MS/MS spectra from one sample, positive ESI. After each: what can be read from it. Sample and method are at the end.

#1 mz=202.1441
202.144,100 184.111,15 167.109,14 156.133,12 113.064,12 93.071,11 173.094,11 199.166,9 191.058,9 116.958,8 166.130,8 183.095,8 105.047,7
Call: Ion formula C10H20NO3+; adduct and structure open. A better scan would help confirm this. RT 125 s.

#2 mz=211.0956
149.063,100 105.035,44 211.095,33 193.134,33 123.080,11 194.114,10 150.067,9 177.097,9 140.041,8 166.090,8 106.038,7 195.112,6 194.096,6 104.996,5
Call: Ion C11H15O4+, likely [M+H]+ of C11H14O4; structure open. RT 126 s.

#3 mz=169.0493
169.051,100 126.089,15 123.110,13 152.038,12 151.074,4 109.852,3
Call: Ion formula C8H9O4+; adduct and structure open. A better scan would help confirm this. RT 127 s.

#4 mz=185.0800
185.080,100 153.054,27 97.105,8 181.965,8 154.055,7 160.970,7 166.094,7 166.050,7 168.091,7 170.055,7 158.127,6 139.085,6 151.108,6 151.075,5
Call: Ion formula C9H13O4+; adduct and structure open. A better scan would help confirm this. RT 129 s.

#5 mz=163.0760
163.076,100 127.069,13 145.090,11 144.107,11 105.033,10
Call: Tentative composition C10H11O2+. A better scan would help confirm this. RT 131 s.

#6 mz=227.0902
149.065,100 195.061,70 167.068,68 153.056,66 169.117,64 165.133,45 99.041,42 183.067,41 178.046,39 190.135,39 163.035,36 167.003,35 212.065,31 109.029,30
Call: Losses from the precursor: C2H4O2 to 167.068. RT 131 s.

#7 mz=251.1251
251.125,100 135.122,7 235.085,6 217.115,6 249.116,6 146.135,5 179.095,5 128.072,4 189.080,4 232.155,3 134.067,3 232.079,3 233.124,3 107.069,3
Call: Ion formula C12H20NaO4+; adduct and structure open. This ion alone may not settle the call. RT 132 s.

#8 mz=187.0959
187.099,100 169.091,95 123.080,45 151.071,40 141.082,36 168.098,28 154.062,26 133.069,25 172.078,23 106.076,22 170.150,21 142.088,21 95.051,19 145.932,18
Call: Tentative composition C9H15O4+. RT 133 s.

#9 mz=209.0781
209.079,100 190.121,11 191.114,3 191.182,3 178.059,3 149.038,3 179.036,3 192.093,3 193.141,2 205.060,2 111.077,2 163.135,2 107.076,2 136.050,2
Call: Tentative composition C11H13O4+. A better scan would help confirm this. RT 133 s.

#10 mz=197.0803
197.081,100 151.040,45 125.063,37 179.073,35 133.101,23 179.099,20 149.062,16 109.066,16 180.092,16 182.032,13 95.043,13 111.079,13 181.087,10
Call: Tentative composition C10H13O4+. RT 134 s.

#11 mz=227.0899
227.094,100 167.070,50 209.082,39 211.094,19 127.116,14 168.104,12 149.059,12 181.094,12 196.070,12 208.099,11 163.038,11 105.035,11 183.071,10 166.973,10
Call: Tentative composition C11H15O5+. RT 134 s.

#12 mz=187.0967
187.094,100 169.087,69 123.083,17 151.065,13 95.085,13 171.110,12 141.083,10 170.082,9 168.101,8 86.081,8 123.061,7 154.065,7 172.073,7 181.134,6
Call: Ion formula C9H15O4+; adduct and structure open. A better scan would help confirm this. RT 134 s.

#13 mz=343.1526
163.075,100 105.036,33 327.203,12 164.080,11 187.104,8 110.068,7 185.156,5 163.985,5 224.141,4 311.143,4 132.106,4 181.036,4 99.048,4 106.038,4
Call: [M+H]+ of C20H22O5; best candidate, uncertain: Di(propylene glycol) dibenzoate, CC(COCC(C)OC(=O)c1ccccc1)OC(=O)c1ccccc1. Likely class: Benzene and substituted derivatives. Confidence 0.54. RT 134 s.
Peaks: 163.075 C10H11O2+
Chance of each structure for C20H22O5 [M+H]+: 54% Di(propylene glycol) dibenzoate, CC(COCC(C)OC(=O)c1ccccc1)OC(=O)c1ccccc1; 8% 2-(2-benzoyloxypropoxy)propyl benzoate, CC(COC(=O)c1ccccc1)OCC(C)OC(=O)c1ccccc1; 7% 3-(3-benzoyloxypropoxy)propyl benzoate, O=C(OCCCOCCCOC(=O)c1ccccc1)c1ccccc1; 31% none of these

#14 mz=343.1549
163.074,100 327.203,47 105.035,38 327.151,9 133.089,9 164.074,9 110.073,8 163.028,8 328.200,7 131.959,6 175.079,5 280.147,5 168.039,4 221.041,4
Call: [M+H]+ of C20H22O5; best candidate, uncertain: Di(propylene glycol) dibenzoate, CC(COCC(C)OC(=O)c1ccccc1)OC(=O)c1ccccc1. Likely class: Benzene and substituted derivatives. Confidence 0.54. RT 136 s.
Peaks: 163.074 C10H11O2+; 105.035 C7H5O+
Chance of each structure for C20H22O5 [M+H]+: 54% Di(propylene glycol) dibenzoate, CC(COCC(C)OC(=O)c1ccccc1)OC(=O)c1ccccc1; 7% 2-(2-benzoyloxypropoxy)propyl benzoate, CC(COC(=O)c1ccccc1)OCC(C)OC(=O)c1ccccc1; 6% 3-(3-benzoyloxypropoxy)propyl benzoate, O=C(OCCCOCCCOC(=O)c1ccccc1)c1ccccc1; 33% none of these

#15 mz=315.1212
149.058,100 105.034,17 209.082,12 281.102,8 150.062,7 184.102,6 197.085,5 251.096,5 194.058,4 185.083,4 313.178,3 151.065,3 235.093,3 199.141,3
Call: [M+H]+ of C18H18O5; best candidate, uncertain: Diethylene glycol dibenzoate, O=C(OCCOCCOC(=O)c1ccccc1)c1ccccc1. Confidence 0.54. RT 136 s.
Peaks: 209.082 C11H13O4+; 149.058 C9H9O2+; 105.034 C7H5O+
Chance of each structure for C18H18O5 [M+H]+: 54% Diethylene glycol dibenzoate, O=C(OCCOCCOC(=O)c1ccccc1)c1ccccc1; 46% none of these

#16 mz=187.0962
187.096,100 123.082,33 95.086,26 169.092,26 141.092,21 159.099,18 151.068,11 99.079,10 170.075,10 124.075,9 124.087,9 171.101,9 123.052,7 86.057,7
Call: Ion formula C9H15O4+; adduct and structure open. A better scan would help confirm this. RT 142 s.

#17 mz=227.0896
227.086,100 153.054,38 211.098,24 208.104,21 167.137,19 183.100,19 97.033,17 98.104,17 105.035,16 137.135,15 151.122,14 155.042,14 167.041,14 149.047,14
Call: Losses from the precursor: CO2 to 183.100. RT 145 s.

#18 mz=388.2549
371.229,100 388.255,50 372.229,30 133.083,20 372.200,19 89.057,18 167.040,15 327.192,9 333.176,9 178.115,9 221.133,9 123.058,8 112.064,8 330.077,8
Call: Tentative composition C16H38NO9+. A better scan would help confirm this. RT 146 s.

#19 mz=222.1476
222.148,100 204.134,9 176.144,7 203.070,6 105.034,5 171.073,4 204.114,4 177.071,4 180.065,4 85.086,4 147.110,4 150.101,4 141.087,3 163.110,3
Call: Tentative composition C13H20NO2+. This spectrum alone may not be enough to confirm it. RT 149 s.

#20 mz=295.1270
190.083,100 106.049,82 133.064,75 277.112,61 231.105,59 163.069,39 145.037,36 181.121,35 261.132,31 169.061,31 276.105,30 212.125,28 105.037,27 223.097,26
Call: By mass alone: 106.049 C3H8NO3+. RT 151 s.

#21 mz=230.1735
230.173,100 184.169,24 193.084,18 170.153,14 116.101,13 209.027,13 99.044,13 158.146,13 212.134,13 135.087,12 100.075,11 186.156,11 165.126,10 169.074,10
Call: Tentative composition C12H24NO3+. RT 153 s.

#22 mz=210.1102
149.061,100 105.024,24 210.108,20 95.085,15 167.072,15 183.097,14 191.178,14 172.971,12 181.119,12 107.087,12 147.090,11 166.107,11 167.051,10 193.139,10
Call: Tentative composition C9H17NNaO3+. This ion alone may not settle the call. Much of the strong signal is not assigned to this ion. RT 153 s.

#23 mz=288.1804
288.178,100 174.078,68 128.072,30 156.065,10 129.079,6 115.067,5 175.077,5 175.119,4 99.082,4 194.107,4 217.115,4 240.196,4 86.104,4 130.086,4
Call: Ion formula C14H26NO5+; adduct and structure open. A better scan would help confirm this. RT 159 s.

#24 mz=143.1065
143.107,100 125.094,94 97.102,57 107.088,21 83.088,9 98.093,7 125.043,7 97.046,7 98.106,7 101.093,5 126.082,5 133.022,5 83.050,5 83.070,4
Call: Ion C8H15O2+, likely [M+H]+ of C8H14O2; structure open. A better scan would help confirm this. Confidence 0.92. RT 162 s.
Peaks: 143.107 C8H15O2+ precursor; 125.094 C8H13O+; 97.102 C7H13+; 83.050 C5H7O+
Chance of each structure for C8H14O2 [M+H]+: 9% gamma-Octanolactone, CCCCC1CCC(=O)O1; 4% 3,6-Octanedione, CCC(=O)CCC(=O)CC; 3% 6-methylheptane-2,5-dione, CC(=O)CCC(=O)C(C)C; 3% 3-methylheptane-2,6-dione, CC(=O)CCC(C)C(C)=O; 3% 2,5-Octanedione, CCCC(=O)CCC(C)=O; 78% none of these

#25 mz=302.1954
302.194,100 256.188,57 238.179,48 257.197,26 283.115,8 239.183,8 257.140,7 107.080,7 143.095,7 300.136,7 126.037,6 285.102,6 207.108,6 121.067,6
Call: Tentative composition C15H28NO5+. Confidence 0.62. RT 162 s.
Peaks: 257.140 C13H21O5+; 256.188 C14H26NO3+; 238.179 C14H24NO2+

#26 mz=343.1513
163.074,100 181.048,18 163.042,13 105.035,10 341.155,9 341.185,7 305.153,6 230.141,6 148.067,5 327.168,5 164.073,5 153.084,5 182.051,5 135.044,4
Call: [M+H]+ of C20H22O5, probably Di(propylene glycol) dibenzoate, CC(COCC(C)OC(=O)c1ccccc1)OC(=O)c1ccccc1. Confidence 0.83. RT 162 s.
Peaks: 181.048 C9H9O4+; 163.074 C10H11O2+ (*CC(C)OC(=O)c1ccccc1); 135.044 C8H7O2+; 105.035 C7H5O+ benzoyl
Chance of each structure for C20H22O5 [M+H]+: 83% Di(propylene glycol) dibenzoate, CC(COCC(C)OC(=O)c1ccccc1)OC(=O)c1ccccc1; 17% none of these

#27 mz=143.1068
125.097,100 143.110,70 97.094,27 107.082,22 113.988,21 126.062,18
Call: Losses from the precursor: H2O to 125.097. Tentative formulas, best first: C8H15O2+ (score 0.69, explains 35%). The first would be C8H14O2 as [M+H]+. RT 163 s.

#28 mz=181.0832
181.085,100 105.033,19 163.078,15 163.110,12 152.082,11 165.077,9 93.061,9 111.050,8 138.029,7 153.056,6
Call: Tentative composition C10H13O3+. This ion alone may not settle the call. RT 163 s.

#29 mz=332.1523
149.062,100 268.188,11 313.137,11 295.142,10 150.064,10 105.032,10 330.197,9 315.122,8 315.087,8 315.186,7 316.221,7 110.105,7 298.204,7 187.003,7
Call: Tentative composition C18H22NO5+. A better scan would help confirm this. Much of the strong signal is not assigned to this ion. RT 164 s.

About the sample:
Source given for the study: environmental samples
Acquired on: maXis
Sample: treatment: cadaver decomposition; method: reverse phase C18, positive ESI, maXis II; material: soil swab near human cadaver; setting: semi-arid steppe facility
Study: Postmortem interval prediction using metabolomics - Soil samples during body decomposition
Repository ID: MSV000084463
